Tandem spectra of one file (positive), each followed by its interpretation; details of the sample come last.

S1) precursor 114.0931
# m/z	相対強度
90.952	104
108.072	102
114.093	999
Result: Ion formula C6H12NO+; adduct and structure open. A better scan would help confirm this. RT = 4.0 min

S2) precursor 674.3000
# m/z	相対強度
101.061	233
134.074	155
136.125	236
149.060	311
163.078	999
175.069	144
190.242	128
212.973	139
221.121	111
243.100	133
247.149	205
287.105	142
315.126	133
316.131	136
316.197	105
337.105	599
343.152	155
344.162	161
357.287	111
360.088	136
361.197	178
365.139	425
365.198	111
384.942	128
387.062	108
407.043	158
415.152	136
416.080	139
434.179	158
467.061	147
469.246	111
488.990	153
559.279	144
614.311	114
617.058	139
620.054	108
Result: Formula candidates: C31H49NO13P+ (92% of fragment height). RT = 4.1 min

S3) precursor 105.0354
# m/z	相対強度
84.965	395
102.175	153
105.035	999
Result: Best ion formula, uncertain: C7H5O+. May be an in-source fragment. RT = 4.3 min

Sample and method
Sample origin: Homo sapiens
Mass spectrometer: maXis
Preparation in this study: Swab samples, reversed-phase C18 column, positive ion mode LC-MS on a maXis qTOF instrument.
Method: C18 column, positive mode, maXis
Material: swab, eye
Project: Surferbiome Morocco
